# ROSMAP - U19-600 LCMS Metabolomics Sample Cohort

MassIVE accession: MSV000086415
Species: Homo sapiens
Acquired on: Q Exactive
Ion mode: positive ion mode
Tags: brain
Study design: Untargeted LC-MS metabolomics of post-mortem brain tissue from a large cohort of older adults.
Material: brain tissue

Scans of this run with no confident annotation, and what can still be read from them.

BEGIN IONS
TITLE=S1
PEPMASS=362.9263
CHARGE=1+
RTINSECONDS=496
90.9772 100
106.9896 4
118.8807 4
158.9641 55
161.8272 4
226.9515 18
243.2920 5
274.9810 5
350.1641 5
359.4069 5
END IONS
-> Reads as inorganic or metal-containing ion. (p = 0.80)

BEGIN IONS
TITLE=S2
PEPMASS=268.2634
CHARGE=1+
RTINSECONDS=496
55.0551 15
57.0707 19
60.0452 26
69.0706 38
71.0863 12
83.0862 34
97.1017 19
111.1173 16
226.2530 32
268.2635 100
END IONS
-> Ion formula probably C17H34NO+. (p = 0.88).
Peak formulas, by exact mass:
- m/z 55.0551 C4H7+
- m/z 57.0707 C4H9+
- m/z 60.0452 C2H6NO+
- m/z 69.0706 C5H9+
- m/z 71.0863 C5H11+
- m/z 83.0862 C6H11+
- m/z 97.1017 C7H13+
- m/z 111.1173 C8H15+
- m/z 226.2530 C15H32N+ loss of C2H2O
- m/z 268.2635 C17H34NO+ precursor

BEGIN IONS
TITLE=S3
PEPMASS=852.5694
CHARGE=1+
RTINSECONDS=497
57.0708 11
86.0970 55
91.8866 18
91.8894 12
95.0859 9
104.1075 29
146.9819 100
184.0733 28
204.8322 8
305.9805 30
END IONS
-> Small ions: 104.1075 C5H14NO+, 95.0859 C7H11+, 86.0970 C5H12N+. Possible markers: 104.1075 (choline).

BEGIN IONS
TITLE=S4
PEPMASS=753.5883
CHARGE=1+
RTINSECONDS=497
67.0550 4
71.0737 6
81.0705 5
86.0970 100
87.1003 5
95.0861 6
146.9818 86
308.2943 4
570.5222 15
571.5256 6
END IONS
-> A weak lead: SM 36:1;O2, C41H83N2O6P, [M+Na]+. (p = 0.55).
Peak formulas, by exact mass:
- m/z 81.0705 C6H9+
- m/z 86.0970 C5H12N+
- m/z 95.0861 C7H11+
- m/z 146.9818 C2H5NaO4P+
- m/z 570.5222 C36H69NNaO2+

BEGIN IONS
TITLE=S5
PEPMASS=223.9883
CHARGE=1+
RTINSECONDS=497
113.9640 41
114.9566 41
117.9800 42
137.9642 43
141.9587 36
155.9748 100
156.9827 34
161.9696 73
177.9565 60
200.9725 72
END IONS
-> Reads as inorganic or metal-containing ion. (p = 0.80)

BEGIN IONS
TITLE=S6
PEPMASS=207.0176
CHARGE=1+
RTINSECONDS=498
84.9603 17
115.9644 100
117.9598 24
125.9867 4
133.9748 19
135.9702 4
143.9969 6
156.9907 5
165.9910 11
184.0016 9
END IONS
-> Reads as inorganic or metal-containing ion. (p = 0.80)

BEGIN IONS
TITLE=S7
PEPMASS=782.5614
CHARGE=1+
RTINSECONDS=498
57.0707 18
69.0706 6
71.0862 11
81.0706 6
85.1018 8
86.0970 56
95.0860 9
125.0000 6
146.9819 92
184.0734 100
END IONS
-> Small ions: 95.0860 C7H11+, 86.0970 C5H12N+, 85.1018 C6H13+.

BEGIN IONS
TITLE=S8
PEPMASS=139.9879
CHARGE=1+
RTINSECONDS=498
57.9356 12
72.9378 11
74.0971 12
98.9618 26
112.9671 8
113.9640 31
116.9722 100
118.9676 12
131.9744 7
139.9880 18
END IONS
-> Reads as inorganic or metal-containing ion. (p = 0.80)

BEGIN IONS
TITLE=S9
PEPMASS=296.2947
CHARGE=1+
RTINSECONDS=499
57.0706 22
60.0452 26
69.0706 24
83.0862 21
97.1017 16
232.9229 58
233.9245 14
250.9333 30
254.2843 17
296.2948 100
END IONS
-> Ion formula C19H38NO+; adduct and structure open.

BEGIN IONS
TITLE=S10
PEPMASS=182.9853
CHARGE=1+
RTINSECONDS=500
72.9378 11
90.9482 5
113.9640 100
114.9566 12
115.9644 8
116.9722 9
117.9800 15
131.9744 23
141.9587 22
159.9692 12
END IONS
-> Reads as inorganic or metal-containing ion. (p = 0.80)

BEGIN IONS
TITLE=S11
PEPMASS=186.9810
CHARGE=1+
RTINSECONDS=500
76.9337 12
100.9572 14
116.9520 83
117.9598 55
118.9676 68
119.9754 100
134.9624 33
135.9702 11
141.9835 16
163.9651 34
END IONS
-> Reads as inorganic or metal-containing ion. (p = 0.80)

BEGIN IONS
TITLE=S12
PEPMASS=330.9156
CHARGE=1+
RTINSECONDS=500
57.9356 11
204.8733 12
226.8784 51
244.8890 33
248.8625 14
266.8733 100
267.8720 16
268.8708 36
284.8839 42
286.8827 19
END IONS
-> Reads as inorganic or metal-containing ion. (p = 0.80)

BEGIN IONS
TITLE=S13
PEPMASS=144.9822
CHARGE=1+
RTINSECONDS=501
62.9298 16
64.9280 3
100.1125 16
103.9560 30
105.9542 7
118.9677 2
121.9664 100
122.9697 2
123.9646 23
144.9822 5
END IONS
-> Reads as inorganic or metal-containing ion. (p = 0.80)

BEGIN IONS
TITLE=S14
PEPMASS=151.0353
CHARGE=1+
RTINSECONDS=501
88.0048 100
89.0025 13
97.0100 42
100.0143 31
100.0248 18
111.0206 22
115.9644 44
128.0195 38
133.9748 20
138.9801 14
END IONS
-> Probably not a sample metabolite as such: magnesium adduct ion, MgC5H7N2O2+. This scan alone may not settle the call. (p = 0.77)

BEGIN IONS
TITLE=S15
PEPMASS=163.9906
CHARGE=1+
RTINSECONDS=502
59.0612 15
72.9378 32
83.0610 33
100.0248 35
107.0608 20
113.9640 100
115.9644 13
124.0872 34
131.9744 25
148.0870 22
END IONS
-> Probably not a sample metabolite as such: iron adduct ion, FeC5H6N3+. (p = 0.80)

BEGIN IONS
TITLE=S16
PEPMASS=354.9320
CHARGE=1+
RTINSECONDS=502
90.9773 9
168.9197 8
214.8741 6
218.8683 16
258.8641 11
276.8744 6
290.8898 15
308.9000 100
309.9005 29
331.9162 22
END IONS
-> Reads as inorganic or metal-containing ion. (p = 0.80)

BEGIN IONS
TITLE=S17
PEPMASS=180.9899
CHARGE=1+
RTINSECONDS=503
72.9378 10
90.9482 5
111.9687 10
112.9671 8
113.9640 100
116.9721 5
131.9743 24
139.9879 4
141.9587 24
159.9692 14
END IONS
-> Reads as inorganic or metal-containing ion. (p = 0.80)

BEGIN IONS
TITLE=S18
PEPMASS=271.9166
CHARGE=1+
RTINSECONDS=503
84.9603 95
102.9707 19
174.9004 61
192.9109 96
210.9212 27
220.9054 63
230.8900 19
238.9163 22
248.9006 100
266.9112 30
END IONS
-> Reads as inorganic or metal-containing ion. (p = 0.80)

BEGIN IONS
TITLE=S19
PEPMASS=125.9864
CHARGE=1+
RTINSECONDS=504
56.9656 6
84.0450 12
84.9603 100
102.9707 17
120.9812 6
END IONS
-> Probably not a sample metabolite as such: calcium adduct ion, CaC3H4NO2+. (p = 0.65)

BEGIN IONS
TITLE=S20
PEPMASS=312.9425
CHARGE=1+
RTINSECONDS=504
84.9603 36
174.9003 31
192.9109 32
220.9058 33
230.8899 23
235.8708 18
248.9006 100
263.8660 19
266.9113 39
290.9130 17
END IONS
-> Reads as inorganic or metal-containing ion. (p = 0.80)

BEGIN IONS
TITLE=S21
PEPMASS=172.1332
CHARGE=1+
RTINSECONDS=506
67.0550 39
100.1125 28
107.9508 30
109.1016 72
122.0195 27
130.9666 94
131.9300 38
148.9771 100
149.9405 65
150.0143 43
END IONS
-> Ion formula C9H18NO2+; adduct and structure open. Much of the strong signal is not assigned to this ion.

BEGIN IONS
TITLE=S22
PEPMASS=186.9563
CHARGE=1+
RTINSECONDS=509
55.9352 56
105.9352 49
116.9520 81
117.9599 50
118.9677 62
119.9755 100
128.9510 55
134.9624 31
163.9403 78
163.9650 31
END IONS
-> Reads as inorganic or metal-containing ion. (p = 0.80)

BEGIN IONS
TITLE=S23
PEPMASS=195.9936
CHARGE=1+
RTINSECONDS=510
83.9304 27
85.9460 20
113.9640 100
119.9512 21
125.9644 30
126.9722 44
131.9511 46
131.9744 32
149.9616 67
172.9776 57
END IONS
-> Reads as inorganic or metal-containing ion. (p = 0.80)

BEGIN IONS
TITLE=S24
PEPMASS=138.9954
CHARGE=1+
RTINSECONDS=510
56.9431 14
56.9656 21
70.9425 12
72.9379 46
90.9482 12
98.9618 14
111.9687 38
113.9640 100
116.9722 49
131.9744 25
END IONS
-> Reads as inorganic or metal-containing ion. (p = 0.80)

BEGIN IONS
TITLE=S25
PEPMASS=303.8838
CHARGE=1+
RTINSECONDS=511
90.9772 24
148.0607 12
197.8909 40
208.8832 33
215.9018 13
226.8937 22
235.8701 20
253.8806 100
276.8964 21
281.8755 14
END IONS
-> Reads as inorganic or metal-containing ion. (p = 0.80)

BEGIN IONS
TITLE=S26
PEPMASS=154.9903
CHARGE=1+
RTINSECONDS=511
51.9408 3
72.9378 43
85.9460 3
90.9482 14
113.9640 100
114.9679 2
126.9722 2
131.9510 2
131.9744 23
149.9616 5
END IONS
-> Reads as inorganic or metal-containing ion. (p = 0.80)

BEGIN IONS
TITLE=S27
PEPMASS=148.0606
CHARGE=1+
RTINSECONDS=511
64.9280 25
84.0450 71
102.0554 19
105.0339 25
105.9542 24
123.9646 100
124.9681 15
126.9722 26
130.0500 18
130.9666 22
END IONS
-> Ion formula C5H10NO4+; adduct and structure open. Much of the strong signal is not assigned to this ion.

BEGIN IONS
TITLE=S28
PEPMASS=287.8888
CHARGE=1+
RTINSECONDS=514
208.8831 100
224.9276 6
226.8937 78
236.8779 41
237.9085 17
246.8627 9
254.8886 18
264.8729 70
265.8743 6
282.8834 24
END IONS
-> Reads as inorganic or metal-containing ion. (p = 0.80)

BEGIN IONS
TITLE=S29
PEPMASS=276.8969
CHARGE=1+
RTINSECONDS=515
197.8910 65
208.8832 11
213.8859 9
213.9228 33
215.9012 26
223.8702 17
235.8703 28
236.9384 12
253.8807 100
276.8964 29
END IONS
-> Reads as inorganic or metal-containing ion. (p = 0.80)

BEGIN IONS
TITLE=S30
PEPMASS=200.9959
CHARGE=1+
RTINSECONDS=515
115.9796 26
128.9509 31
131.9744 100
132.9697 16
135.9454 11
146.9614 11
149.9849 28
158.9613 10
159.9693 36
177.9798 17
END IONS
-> Reads as inorganic or metal-containing ion. (p = 0.80)

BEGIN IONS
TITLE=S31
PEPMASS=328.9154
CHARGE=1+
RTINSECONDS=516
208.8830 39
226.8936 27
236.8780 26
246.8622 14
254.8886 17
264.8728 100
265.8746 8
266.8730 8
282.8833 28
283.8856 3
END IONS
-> Reads as inorganic or metal-containing ion. (p = 0.80)

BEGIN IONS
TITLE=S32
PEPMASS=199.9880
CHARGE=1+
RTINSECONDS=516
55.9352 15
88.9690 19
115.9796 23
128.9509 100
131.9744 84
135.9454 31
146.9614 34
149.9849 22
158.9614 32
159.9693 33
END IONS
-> Reads as inorganic or metal-containing ion. (p = 0.80)

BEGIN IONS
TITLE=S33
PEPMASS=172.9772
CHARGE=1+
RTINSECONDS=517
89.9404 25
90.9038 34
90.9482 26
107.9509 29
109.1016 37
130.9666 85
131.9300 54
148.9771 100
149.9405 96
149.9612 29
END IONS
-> Reads as inorganic or metal-containing ion. (p = 0.80)

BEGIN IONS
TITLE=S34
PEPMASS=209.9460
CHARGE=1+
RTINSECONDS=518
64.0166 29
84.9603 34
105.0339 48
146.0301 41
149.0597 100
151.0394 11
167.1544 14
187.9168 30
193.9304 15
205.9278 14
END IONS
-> Reads as inorganic or metal-containing ion. This scan alone may not settle the call. (p = 0.78)
